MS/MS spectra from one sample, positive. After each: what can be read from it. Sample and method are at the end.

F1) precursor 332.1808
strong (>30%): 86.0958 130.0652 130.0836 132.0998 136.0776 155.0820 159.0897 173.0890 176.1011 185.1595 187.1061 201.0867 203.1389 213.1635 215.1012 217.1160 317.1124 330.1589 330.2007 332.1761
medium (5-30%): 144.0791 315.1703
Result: Neutral losses: C5H7NO3 to 203.1389. Small ions: 130.0652 C9H8N+, 86.0958 C5H12N+. Often a marker: 130.0652 (indole methylene), 86.0958 (leucine or isoleucine immonium); isomers are possible. Eluted at 85 s.

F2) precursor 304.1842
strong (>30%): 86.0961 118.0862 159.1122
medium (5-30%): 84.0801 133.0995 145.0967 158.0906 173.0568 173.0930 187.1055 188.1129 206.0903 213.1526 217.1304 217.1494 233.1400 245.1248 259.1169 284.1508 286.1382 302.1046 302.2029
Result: Small ions: 159.1122 C7H15N2O2+, 118.0862 C5H12NO2+, 86.0961 C5H12N+, 84.0801 C5H10N+. Often a marker: 86.0961 (leucine or isoleucine immonium), 84.0801 (lysine or pipecolate immonium); isomers are possible. Ranked ion formulas (unconfirmed): C13H26N3O5+ (score 0.24, explains 45%). Eluted at 84 s.

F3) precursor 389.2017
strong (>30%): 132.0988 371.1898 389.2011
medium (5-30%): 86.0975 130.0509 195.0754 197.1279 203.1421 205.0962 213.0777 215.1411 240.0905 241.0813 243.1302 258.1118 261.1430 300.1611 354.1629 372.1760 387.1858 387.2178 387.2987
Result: Tentative composition C16H29N4O7+. Eluted at 82 s.
Peaks: 195.0754 C9H11N2O3+; 197.1279 C10H17N2O2+; 203.1421 C14H19O+; 205.0962 C11H13N2O2+; 213.0777 C13H11NO2+•; 241.0813 C10H13N2O5+; 258.1118 C15H16NO3+; 261.1430 C11H21N2O5+; 354.1629 C16H24N3O6+; 371.1898 C16H27N4O6+; 372.1760 C16H26N3O7+; 389.2011 C16H29N4O7+ precursor

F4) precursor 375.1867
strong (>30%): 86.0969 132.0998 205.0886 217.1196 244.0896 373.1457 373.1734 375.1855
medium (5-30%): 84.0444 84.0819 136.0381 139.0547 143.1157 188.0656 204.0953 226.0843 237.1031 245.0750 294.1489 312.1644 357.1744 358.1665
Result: Neutral losses: H2O to 357.1744. Small ions: 84.0444 C4H6NO+. Often a marker: 84.0444 (glutamate or glutamine fragment); isomers are possible. Eluted at 80 s.

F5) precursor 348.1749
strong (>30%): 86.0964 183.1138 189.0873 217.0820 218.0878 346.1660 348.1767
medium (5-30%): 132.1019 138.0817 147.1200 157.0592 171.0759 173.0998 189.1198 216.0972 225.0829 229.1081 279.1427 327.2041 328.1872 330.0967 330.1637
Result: Tentative composition C14H26N3O7+. Eluted at 81 s.

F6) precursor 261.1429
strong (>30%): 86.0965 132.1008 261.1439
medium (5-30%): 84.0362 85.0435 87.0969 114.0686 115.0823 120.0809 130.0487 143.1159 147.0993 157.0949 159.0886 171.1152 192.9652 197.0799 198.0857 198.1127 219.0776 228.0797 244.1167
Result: Tentatively gamma-Glutamylleucine, CC(C)CC(NC(=O)CCC(N)C(=O)O)C(=O)O or a related isomer (C11H20N2O5, [M+H]+). Likely class: Carboxylic acids and derivatives. Eluted at 83 s.
Structure candidates for C11H20N2O5 [M+H]+, most likely first: gamma-Glutamylleucine, CC(C)CC(NC(=O)CCC(N)C(=O)O)C(=O)O 0.43; gamma-Glu-Ile, CCC(C)C(NC(=O)CCC(N)C(=O)O)C(=O)O 0.27; none of these 0.30
Peaks: 86.0965 C5H12N+; 120.0809 C8H10N+; 130.0487 C5H8NO3+; 132.1008 C6H14NO2+; 197.0799 C10H13O4+; 244.1167 C11H18NO5+; 261.1439 C11H21N2O5+ precursor

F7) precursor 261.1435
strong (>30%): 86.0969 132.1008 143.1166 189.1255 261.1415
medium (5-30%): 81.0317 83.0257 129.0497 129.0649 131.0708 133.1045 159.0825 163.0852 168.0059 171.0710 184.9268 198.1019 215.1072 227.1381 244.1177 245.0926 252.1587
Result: Neutral losses: NH3 to 244.1177, C5H7NO3 to 132.1008. Small ions: 129.0649 C5H9N2O2+. Eluted at 82 s.

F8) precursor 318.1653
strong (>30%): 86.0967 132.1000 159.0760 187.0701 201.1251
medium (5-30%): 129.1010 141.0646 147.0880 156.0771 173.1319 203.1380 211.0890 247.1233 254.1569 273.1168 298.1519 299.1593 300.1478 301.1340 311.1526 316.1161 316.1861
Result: Tentative composition C13H24N3O6+. Eluted at 82 s.

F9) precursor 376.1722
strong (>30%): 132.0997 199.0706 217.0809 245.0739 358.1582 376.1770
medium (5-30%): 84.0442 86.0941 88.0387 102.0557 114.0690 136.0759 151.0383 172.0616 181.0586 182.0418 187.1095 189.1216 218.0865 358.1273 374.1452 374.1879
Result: Small ions: 88.0387 C3H6NO2+, 84.0442 C4H6NO+. Eluted at 84 s.

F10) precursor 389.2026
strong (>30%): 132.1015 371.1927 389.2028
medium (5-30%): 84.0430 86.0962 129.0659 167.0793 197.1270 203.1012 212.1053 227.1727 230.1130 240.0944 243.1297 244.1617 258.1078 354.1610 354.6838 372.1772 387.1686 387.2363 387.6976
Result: Tentative composition C16H29N4O7+. This scan alone may not settle the call. Eluted at 84 s.
Peaks: 86.0962 C5H12N+; 129.0659 C5H9N2O2+; 132.1015 C6H14NO2+; 197.1270 C10H17N2O2+; 203.1012 C8H15N2O4+; 212.1053 C14H14NO+; 230.1130 C9H16N3O4+; 243.1297 C6H19N4O6+; 258.1078 C10H16N3O5+; 389.2028 C16H29N4O7+ precursor

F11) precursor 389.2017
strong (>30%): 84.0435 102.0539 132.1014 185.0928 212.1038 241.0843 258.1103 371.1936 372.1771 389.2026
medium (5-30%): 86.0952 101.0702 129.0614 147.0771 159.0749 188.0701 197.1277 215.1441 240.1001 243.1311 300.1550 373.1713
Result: Tentative composition C16H29N4O7+. Eluted at 83 s.
Structure candidates for C16H28N4O7 [M+H]+, most likely first: Glu-Gln-Leu, CC(C)CC(NC(=O)C(CCC(N)=O)NC(=O)C(N)CCC(=O)O)C(=O)O 0.06; Gln-Glu-Ile, CCC(C)C(NC(=O)C(CCC(=O)O)NC(=O)C(N)CCC(N)=O)C(=O)O 0.06; none of these 0.88
Peaks: 84.0435 C4H6NO+; 86.0952 C5H12N+; 101.0702 C4H9N2O+; 102.0539 C4H8NO2+; 132.1014 C6H14NO2+; 159.0749 C6H11N2O3+; 188.0701 C11H10NO2+; 197.1277 C10H17N2O2+; 240.1001 C15H14NO2+; 258.1103 C15H16NO3+; 373.1713 C15H25N4O7+; 389.2026 C16H29N4O7+ precursor

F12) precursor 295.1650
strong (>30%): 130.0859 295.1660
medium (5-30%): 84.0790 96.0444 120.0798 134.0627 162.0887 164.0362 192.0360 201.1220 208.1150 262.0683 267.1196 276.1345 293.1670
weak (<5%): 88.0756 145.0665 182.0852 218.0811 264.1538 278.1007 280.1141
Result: Small ions: 130.0859 C6H12NO2+, 120.0798 C8H10N+, 96.0444 C5H6NO+, 88.0756 C4H10NO+. Often a marker: 120.0798 (phenylalanine immonium); isomers are possible. Eluted at 80 s.

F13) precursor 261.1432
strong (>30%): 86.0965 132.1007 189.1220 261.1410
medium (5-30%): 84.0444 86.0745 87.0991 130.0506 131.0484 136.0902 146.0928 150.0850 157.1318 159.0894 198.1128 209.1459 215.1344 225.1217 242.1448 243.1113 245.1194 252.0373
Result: Neutral losses: C5H7NO3 to 132.1007. Ranked ion formulas (unconfirmed): C11H21N2O5+ (score 0.90, explains 46%). Top candidate: [M+H]+ of C11H20N2O5. Assuming C11H21N2O5+: assigned ions: 225.1217 C11H17N2O3+, 189.1220 C8H17N2O3+, 157.1318 C8H17N2O+, 132.1007 C6H14NO2+, 131.0484 C9H7O+, 86.0965 C5H12N+, 84.0444 C4H6NO+. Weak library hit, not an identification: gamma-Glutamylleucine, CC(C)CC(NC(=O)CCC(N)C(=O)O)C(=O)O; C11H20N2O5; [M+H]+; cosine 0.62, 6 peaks. Eluted at 81 s.

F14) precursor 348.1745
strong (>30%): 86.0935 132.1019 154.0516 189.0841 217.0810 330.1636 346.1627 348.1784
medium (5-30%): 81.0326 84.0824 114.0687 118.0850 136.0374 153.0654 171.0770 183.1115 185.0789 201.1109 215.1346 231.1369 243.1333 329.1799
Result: Neutral losses: H2O to 330.1636. Small ions: 153.0654 C7H9N2O2+, 132.1019 C6H14NO2+, 118.0850 C5H12NO2+. Eluted at 80 s.

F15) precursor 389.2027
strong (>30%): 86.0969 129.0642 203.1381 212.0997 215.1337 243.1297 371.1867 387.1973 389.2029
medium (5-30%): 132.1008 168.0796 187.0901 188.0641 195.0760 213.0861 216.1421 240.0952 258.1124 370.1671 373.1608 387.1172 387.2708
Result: Tentative composition C16H29N4O7+. This scan alone may not settle the call. Eluted at 80 s.

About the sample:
Source: Mus musculus
MS platform: maXis
This injection: material: feces; treatment: control with PIC
Title: CalTech murine model autism study
